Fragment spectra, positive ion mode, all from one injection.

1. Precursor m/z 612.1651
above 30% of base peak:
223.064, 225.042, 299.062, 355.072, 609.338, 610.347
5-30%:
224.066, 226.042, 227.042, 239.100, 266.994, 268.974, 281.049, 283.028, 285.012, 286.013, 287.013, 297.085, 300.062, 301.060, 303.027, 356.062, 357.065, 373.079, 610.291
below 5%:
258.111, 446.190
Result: Likely siloxane background ion. tR 8.7 min.

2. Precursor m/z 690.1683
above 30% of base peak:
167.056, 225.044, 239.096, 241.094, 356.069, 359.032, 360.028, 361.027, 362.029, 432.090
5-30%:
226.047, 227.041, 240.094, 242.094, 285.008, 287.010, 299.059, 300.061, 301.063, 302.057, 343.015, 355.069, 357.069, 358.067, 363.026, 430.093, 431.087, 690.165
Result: By mass alone: 167.056 C6H7N4O2+. No formula scored well. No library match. tR 10.2 min.

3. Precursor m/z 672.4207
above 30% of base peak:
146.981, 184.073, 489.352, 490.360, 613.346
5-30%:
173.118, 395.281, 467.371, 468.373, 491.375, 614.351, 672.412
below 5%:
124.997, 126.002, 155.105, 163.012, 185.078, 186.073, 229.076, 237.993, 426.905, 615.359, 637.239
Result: Losses from the precursor: C3H9N to 613.346. Composition C33H64NNaO9P+; not identified further. tR 6.7 min.

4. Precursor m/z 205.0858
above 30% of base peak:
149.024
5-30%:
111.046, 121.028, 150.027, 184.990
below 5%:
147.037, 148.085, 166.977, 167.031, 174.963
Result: Losses from the precursor: C4H8 to 149.024. Tentative composition C12H13O3+. This spectrum alone may not be enough to confirm it. tR 6.3 min.
Structure candidates for C12H14O4 [M+H-H2O]+, most likely first: Monobutyl phthalate, CCCCOC(=O)c1ccccc1C(=O)O (0.30); something else (0.70)

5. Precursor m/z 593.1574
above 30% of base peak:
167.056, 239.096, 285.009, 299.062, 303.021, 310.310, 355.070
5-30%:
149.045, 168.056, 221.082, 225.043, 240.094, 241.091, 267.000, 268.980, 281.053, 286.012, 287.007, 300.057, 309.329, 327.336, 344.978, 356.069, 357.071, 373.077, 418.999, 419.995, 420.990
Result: By mass alone: 168.056 C10H6N3+, 167.056 C6H7N4O2+, 149.045 C5H9O5+. No formula scored well. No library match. tR 9.7 min.

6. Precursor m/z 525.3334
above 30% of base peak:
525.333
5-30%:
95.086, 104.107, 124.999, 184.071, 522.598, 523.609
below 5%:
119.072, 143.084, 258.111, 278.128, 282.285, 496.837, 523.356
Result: By mass alone: 104.107 C5H14NO+, 95.086 C7H11+. Often a marker: 104.107 (choline); isomers are possible. No formula scored well. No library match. tR 7.9 min.

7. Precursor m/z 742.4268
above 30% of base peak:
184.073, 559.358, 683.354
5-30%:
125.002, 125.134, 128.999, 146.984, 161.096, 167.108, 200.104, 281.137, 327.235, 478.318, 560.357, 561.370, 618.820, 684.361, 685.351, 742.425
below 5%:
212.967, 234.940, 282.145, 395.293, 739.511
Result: Losses from the precursor: C3H9N to 683.354. Peaks explained: 683.354 C33H57NaO11P+, 281.137 C15H21O5+, 161.096 C11H13O+, 146.984 C4H4O4P+. Tentative composition C36H66NNaO11P+. tR 6.4 min.

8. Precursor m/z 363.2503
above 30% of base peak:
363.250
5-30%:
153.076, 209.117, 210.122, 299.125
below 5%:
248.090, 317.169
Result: Tentative composition C20H36NaO4+. tR 6.9 min.

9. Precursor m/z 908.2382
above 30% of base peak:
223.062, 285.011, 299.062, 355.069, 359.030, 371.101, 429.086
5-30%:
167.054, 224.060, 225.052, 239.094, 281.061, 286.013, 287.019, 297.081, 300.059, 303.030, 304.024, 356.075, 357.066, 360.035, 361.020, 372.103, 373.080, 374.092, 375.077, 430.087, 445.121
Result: Likely siloxane background ion. tR 10.5 min.

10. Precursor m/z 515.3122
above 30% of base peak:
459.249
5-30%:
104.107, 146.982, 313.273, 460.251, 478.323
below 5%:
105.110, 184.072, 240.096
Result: Losses from the precursor: C4H8 to 459.249. By mass alone: 104.107 C5H14NO+. Often a marker: 104.107 (choline); isomers are possible. Formula candidates: C29H43N2O6+ 0.08. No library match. tR 5.9 min.

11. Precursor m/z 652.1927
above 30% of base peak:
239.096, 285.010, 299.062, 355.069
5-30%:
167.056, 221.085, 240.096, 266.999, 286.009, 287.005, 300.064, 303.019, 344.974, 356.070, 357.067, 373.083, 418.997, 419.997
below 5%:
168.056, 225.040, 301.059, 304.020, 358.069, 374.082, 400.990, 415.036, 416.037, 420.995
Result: Likely siloxane background ion. tR 9.7 min.

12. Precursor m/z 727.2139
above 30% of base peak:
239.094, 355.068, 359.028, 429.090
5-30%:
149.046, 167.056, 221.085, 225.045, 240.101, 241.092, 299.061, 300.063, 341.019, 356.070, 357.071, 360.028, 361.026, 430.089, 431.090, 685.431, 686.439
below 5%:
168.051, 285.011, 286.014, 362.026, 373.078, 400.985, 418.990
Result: Likely siloxane background ion. tR 10.2 min.

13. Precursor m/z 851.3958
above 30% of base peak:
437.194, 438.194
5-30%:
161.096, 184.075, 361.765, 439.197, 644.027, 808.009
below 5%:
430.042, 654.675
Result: Tentative composition C48H60NaO12+. tR 5.4 min.

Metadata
Study organism: Chordata
MS platform: maXis
Sample metadata: material: feces (bile acid extract); extract: methanol (100%); method: C18 reverse phase, ESI positive, maXis Impact HD; health: no disease reported; animal group: birds
Dataset: TEST Bile Acids
Keywords: Bile Acids
